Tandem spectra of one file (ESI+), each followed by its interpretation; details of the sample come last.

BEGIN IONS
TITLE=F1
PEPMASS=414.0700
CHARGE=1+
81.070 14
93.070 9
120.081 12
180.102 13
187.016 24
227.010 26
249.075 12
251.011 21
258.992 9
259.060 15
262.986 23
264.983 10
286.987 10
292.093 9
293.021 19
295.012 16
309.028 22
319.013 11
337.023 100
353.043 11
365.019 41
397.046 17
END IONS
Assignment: Small ions: 120.081 C8H10N+, 93.070 C7H9+, 81.070 C6H9+. Elutes at 3.2 min.

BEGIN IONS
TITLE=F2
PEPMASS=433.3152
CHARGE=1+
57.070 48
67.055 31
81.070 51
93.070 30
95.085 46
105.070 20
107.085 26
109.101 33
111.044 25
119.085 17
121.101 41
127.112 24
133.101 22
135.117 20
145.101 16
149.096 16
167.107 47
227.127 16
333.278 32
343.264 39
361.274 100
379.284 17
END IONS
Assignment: Tentative formulas, best first: C23H45O7+ (score 0.83, explains 100%). Top candidate: [M+H]+ of C23H44O7. If C23H45O7+: assigned ions: 379.284 C23H39O4+, 361.274 C23H37O3+, 343.264 C23H35O2+, 333.278 C22H37O2+, 227.127 C12H19O4+, 167.107 C10H15O2+, 149.096 C10H13O+, 145.101 C11H13+, 135.117 C10H15+, 133.101 C10H13+, 127.112 C8H15O+, 121.101 C9H13+, 119.085 C9H11+, 111.044 C6H7O2+, 109.101 C8H13+, 107.085 C8H11+, 105.070 C8H9+, 95.085 C7H11+, 93.070 C7H9+, 81.070 C6H9+, 67.055 C5H7+, 57.070 C4H9+. Mass differences fit 3 H2O to 379.284. Elutes at 3.2 min.

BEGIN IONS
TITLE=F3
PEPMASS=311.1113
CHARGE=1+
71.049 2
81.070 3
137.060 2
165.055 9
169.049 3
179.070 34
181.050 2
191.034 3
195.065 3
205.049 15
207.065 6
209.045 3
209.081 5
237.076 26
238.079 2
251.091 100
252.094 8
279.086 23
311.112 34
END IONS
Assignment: Ion formula probably C15H19O7+. Estimated probability 0.76. Elutes at 3.2 min.
Assigned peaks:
165.055 C9H9O3+ loss of C6H10O4
179.070 C10H11O3+ loss of C5H8O4
205.049 C11H9O4+ loss of C4H10O3
207.065 C11H11O4+ loss of C4H8O3
209.081 C11H13O4+ loss of C4H6O3
237.076 C12H13O5+ loss of C3H6O2
251.091 C13H15O5+ loss of C2H4O2
279.086 C14H15O6+ loss of CH4O
311.112 C15H19O7+ precursor

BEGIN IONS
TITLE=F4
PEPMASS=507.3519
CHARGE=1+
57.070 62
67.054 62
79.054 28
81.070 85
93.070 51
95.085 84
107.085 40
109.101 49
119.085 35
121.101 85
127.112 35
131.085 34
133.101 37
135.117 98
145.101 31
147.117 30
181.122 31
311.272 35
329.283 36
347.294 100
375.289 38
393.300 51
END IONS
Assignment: Tentative formulas, best first: C26H51O9+ (score 0.80, explains 100%). Top candidate: [M+H]+ of C26H50O9. If C26H51O9+: assigned ions: 393.300 C24H41O4+, 375.289 C24H39O3+, 347.294 C23H39O2+, 329.283 C23H37O+, 311.272 C23H35+, 181.122 C11H17O2+, 147.117 C11H15+, 145.101 C11H13+, 135.117 C10H15+, 133.101 C10H13+, 131.085 C10H11+, 127.112 C8H15O+, 121.101 C9H13+, 119.085 C9H11+, 109.101 C8H13+, 107.085 C8H11+, 95.085 C7H11+, 93.070 C7H9+, 81.070 C6H9+, 79.054 C6H7+, 67.054 C5H7+, 57.070 C4H9+. Elutes at 3.2 min.

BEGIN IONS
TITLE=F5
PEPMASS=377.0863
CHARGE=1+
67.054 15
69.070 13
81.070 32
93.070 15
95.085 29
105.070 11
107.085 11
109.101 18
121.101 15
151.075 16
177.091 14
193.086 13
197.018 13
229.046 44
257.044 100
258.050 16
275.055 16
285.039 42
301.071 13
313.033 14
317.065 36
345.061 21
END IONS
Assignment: C18H17O9+; most likely C18H16O9 as [M+H]+. No structure assigned. Estimated probability 0.80. Elutes at 3.3 min.
Assigned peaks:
67.054 C5H7+
69.070 C5H9+
81.070 C6H9+
93.070 C7H9+
95.085 C7H11+
105.070 C8H9+
107.085 C8H11+
151.075 C9H11O2+
177.091 C11H13O2+ loss of C7H4O7
193.086 C11H13O3+ loss of C7H4O6
257.044 C14H9O5+ loss of C4H8O4
275.055 C14H11O6+ loss of C4H6O3
285.039 C15H9O6+ loss of C3H8O3
301.071 C16H13O6+ loss of C2H4O3
313.033 C16H9O7+ loss of C2H8O2
317.065 C16H13O7+ loss of C2H4O2
345.061 C17H13O8+ loss of CH4O

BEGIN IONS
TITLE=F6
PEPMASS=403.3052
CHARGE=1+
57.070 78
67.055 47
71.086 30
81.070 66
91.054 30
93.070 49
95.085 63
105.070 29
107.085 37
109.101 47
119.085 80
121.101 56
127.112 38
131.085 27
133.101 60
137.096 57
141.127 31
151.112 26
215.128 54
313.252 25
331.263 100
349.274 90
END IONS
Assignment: Tentatively the lipid FA 22:1;O4 (C22H42O6, [M+H]+). Estimated probability 0.50. Elutes at 3.3 min.
Assigned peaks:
57.070 C4H9+
67.055 C5H7+
71.086 C5H11+
81.070 C6H9+
91.054 C7H7+
93.070 C7H9+
95.085 C7H11+
105.070 C8H9+
107.085 C8H11+
109.101 C8H13+
119.085 C9H11+
121.101 C9H13+
127.112 C8H15O+
131.085 C10H11+
133.101 C10H13+
137.096 C9H13O+
141.127 C9H17O+
151.112 C10H15O+
215.128 C11H19O4+ loss of C11H24O2
313.252 C22H33O+ loss of H10O5
331.263 C22H35O2+ loss of H8O4
349.274 C22H37O3+ loss of 3 H2O

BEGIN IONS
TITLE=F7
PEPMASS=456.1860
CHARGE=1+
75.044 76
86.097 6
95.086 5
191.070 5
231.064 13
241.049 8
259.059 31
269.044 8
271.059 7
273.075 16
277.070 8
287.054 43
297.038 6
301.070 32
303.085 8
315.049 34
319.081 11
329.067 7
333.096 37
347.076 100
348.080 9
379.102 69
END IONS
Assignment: Small ions: 95.086 C7H11+, 86.097 C5H12N+, 75.044 C3H7O2+. Elutes at 3.3 min.

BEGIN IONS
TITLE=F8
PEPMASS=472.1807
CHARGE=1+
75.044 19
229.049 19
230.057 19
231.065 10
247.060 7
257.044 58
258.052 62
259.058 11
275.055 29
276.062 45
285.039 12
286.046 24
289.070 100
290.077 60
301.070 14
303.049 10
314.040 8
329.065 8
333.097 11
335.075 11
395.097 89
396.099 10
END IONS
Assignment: Small ions: 75.044 C3H7O2+. Elutes at 3.3 min.

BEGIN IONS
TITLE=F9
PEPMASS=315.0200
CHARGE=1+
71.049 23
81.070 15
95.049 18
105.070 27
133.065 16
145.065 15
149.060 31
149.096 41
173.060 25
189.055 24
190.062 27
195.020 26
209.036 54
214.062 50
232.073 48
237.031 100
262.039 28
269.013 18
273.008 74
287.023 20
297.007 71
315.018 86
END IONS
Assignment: Ion formula probably C14H13Cl2O4+. Estimated probability 0.70. Elutes at 3.3 min.
Assigned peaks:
71.049 C4H7O+
81.070 C6H9+
95.049 C6H7O+
105.070 C8H9+
133.065 C9H9O+ loss of C5H4Cl2O3
145.065 C10H9O+ loss of C4H4Cl2O3
149.060 C9H9O2+ loss of C5H4Cl2O2
149.096 C10H13O+ loss of C4Cl2O3
173.060 C11H9O2+ loss of C3H4Cl2O2
189.055 C11H9O3+ loss of C3H4Cl2O
190.062 C11H10O3+•
195.020 C10H8ClO2+ loss of C4H5ClO2
209.036 C11H10ClO2+ loss of C3H3ClO2
214.062 C13H10O3+•
232.073 C13H12O4+•
237.031 C12H10ClO3+ loss of C2H3ClO
262.039 C14H11ClO3+•
269.013 C13H11Cl2O2+ loss of CH2O2
273.008 C12H11Cl2O3+ loss of C2H2O
287.023 C13H13Cl2O3+ loss of CO
297.007 C14H11Cl2O3+ loss of H2O
315.018 C14H13Cl2O4+ precursor

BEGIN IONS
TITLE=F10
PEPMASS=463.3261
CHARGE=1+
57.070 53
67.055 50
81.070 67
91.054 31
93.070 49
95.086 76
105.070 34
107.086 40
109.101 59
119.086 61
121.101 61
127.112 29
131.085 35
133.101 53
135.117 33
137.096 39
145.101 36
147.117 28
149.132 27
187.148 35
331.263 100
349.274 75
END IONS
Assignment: Tentative formulas, best first: C24H47O8+ (score 0.80, explains 100%). Top candidate: [M+H]+ of C24H46O8. If C24H47O8+: fragments: 349.274 C22H37O3+, 331.263 C22H35O2+, 187.148 C14H19+, 149.132 C11H17+, 147.117 C11H15+, 145.101 C11H13+, 137.096 C9H13O+, 135.117 C10H15+, 133.101 C10H13+, 131.085 C10H11+, 127.112 C8H15O+, 121.101 C9H13+, 119.086 C9H11+, 109.101 C8H13+, 107.086 C8H11+, 105.070 C8H9+, 95.086 C7H11+, 93.070 C7H9+, 91.054 C7H7+, 81.070 C6H9+, 67.055 C5H7+, 57.070 C4H9+. Elutes at 3.4 min.

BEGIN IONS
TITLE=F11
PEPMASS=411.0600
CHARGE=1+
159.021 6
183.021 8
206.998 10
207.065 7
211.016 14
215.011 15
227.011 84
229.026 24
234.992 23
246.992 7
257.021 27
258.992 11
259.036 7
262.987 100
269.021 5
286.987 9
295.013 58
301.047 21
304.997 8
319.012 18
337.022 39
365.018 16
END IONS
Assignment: Likely metal adduct ion. Estimated probability 0.56. Elutes at 3.4 min.

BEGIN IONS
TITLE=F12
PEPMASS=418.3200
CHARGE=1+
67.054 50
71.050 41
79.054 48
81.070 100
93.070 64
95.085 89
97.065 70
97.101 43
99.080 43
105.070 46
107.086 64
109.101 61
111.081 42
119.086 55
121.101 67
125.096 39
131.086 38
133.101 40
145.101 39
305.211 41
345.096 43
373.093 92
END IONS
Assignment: Small ions: 145.101 C11H13+, 133.101 C10H13+, 131.086 C10H11+, 125.096 C8H13O+, 121.101 C9H13+, 119.086 C9H11+, 111.081 C7H11O+, 109.101 C8H13+, 107.086 C8H11+, 105.070 C8H9+, 99.080 C6H11O+, 97.101 C7H13+, 97.065 C6H9O+, 95.085 C7H11+, 93.070 C7H9+, 81.070 C6H9+, 79.054 C6H7+, 71.050 C4H7O+, 67.054 C5H7+. Elutes at 3.4 min.

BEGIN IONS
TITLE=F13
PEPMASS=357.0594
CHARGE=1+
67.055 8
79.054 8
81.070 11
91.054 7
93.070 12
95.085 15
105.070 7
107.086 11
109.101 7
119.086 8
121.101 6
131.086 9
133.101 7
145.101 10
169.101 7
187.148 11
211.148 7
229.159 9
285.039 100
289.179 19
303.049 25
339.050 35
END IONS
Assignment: Ion formula probably C18H13O8+. Estimated probability 0.80. Elutes at 3.4 min.
Assigned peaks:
79.054 C6H7+
91.054 C7H7+
285.039 C15H9O6+ loss of C3H4O2
303.049 C15H11O7+ loss of C3H2O
339.050 C18H11O7+ loss of H2O

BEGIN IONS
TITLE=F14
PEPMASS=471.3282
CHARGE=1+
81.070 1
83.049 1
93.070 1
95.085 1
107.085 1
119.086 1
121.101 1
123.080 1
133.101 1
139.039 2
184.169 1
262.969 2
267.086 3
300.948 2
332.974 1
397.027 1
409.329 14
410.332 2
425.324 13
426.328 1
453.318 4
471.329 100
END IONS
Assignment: Ion formula probably C24H48NaO7+. Estimated probability 0.56. Elutes at 3.4 min.
Assigned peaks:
81.070 C6H9+
83.049 C5H7O+
93.070 C7H9+
95.085 C7H11+
107.085 C8H11+
119.086 C9H11+
123.080 C8H11O+
139.039 C7H7O3+
409.329 C23H46NaO4+ loss of CH2O3
425.324 C23H46NaO5+ loss of CH2O2
453.318 C24H46NaO6+ loss of H2O
471.329 C24H48NaO7+ precursor

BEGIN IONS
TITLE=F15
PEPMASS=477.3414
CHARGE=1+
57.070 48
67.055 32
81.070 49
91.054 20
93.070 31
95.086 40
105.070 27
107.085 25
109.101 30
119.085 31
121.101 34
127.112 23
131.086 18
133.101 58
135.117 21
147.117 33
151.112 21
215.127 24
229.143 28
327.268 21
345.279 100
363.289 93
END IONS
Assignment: C25H49O8+; most likely C25H48O8 as [M+H]+. No structure assigned. Estimated probability 0.77. Elutes at 3.4 min.
Ranked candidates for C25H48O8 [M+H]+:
Tetrasclerol A, CCCCCCCCC(O)C(O)CCC(O)C(O)CCCC(CCCCC(=O)O)OC(C)=O: 0.38
CCCCCCCC(O)C(O)CCC(O)C(O)CCCCC(CCCCC(=O)O)OC(C)=O (in silico): 0.03
something else: 0.59
Assigned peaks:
57.070 C4H9+
67.055 C5H7+
81.070 C6H9+
91.054 C7H7+
93.070 C7H9+
95.086 C7H11+
105.070 C8H9+
107.085 C8H11+
109.101 C8H13+
119.085 C9H11+
121.101 C9H13+
127.112 C8H15O+
131.086 C10H11+
133.101 C10H13+
135.117 C10H15+
147.117 C11H15+
151.112 C10H15O+
215.127 C11H19O4+
229.143 C12H21O4+
327.268 C23H35O+ loss of C2H14O7
345.279 C23H37O2+ loss of C2H12O6
363.289 C23H39O3+ loss of C2H10O5

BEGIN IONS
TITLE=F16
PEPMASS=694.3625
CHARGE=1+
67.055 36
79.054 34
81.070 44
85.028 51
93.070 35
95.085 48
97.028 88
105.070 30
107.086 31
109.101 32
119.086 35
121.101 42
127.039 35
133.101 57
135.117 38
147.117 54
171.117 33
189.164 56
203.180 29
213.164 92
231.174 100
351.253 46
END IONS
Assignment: Ion formula probably C32H56NO15+. Estimated probability 0.59. Elutes at 3.4 min.
Assigned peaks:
67.055 C5H7+
79.054 C6H7+
81.070 C6H9+
85.028 C4H5O2+
93.070 C7H9+
95.085 C7H11+
97.028 C5H5O2+
105.070 C8H9+
107.086 C8H11+
109.101 C8H13+
119.086 C9H11+
121.101 C9H13+
127.039 C6H7O3+
133.101 C10H13+
135.117 C10H15+
147.117 C11H15+
171.117 C13H15+
189.164 C14H21+
203.180 C15H23+
213.164 C16H21+
231.174 C16H23O+
351.253 C21H35O4+

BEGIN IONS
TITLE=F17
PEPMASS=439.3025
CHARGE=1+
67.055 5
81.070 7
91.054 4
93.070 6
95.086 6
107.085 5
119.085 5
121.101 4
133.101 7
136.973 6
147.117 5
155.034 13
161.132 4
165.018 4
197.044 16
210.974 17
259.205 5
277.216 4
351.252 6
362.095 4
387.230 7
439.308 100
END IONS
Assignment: Small ions: 161.132 C12H17+, 147.117 C11H15+, 133.101 C10H13+, 121.101 C9H13+, 119.085 C9H11+, 107.085 C8H11+, 95.086 C7H11+, 93.070 C7H9+, 91.054 C7H7+, 81.070 C6H9+, 67.055 C5H7+. Elutes at 3.5 min.

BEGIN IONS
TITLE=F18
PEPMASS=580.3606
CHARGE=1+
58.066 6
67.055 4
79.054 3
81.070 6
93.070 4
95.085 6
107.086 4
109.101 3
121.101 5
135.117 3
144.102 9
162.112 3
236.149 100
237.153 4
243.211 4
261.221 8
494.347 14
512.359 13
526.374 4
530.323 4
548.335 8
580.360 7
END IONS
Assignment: Ion formula probably C28H55NO9P+. A better scan would help confirm this. Estimated probability 0.73. Elutes at 3.5 min.
Assigned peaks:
58.066 C3H8N+
67.055 C5H7+
81.070 C6H9+
93.070 C7H9+
95.085 C7H11+
107.086 C8H11+
121.101 C9H13+
144.102 C7H14NO2+
236.149 C10H22NO5+
261.221 C18H29O+
494.347 C28H48NO6+ loss of H7O3P
548.335 C27H51NO8P+ loss of CH4O
580.360 C28H55NO9P+ precursor

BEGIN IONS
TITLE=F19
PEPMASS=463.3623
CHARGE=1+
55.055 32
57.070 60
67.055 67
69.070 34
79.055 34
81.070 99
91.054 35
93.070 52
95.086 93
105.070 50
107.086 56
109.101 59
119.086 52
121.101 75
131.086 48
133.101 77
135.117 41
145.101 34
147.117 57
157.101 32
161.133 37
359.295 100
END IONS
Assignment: Tentative formulas, best first: C25H51O7+ (score 0.84, explains 100%). Top candidate: [M+H]+ of C25H50O7. If C25H51O7+: main product ions: 359.295 C24H39O2+, 161.133 C12H17+, 157.101 C12H13+, 147.117 C11H15+, 145.101 C11H13+, 135.117 C10H15+, 133.101 C10H13+, 131.086 C10H11+, 121.101 C9H13+, 119.086 C9H11+, 109.101 C8H13+, 107.086 C8H11+, 105.070 C8H9+, 95.086 C7H11+, 93.070 C7H9+, 91.054 C7H7+, 81.070 C6H9+, 79.055 C6H7+, 69.070 C5H9+, 67.055 C5H7+, 57.070 C4H9+, 55.055 C4H7+. Elutes at 3.5 min.

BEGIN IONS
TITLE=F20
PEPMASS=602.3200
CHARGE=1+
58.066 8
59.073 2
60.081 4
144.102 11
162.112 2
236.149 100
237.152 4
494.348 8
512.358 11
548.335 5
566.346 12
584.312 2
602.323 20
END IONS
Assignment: Mass differences fit HCl to 566.346. Small ions: 144.102 C7H14NO2+, 58.066 C3H8N+. Elutes at 3.5 min.

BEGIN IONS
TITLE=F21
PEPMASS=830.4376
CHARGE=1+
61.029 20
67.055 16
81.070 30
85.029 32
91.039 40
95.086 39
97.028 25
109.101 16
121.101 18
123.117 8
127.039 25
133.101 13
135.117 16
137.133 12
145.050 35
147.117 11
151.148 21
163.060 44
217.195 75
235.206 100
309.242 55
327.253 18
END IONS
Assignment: Small ions: 151.148 C11H19+, 147.117 C11H15+, 137.133 C10H17+, 135.117 C10H15+, 133.101 C10H13+, 127.039 C6H7O3+, 123.117 C9H15+, 121.101 C9H13+, 109.101 C8H13+, 95.086 C7H11+, 91.039 C3H7O3+, 85.029 C4H5O2+, 81.070 C6H9+, 67.055 C5H7+, 61.029 C2H5O2+. Elutes at 3.5 min.

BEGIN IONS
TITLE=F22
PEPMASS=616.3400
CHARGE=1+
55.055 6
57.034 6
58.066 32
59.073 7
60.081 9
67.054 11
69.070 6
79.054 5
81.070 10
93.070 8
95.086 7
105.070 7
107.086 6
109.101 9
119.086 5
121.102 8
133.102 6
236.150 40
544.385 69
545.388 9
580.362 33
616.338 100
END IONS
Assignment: Small ions: 133.102 C10H13+, 121.102 C9H13+, 119.086 C9H11+, 109.101 C8H13+, 107.086 C8H11+, 105.070 C8H9+, 95.086 C7H11+, 93.070 C7H9+, 81.070 C6H9+, 79.054 C6H7+, 69.070 C5H9+, 67.054 C5H7+, 60.081 C3H10N+, 58.066 C3H8N+, 57.034 C3H5O+, 55.055 C4H7+. Elutes at 3.5 min.

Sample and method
Source given for the study: environmental samples
Mass spectrometer: Q Exactive
Preparation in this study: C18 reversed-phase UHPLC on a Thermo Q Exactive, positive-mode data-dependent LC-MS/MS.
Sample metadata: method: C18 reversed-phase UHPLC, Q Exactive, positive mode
Title: EMP 500 Metabolomics
Accession: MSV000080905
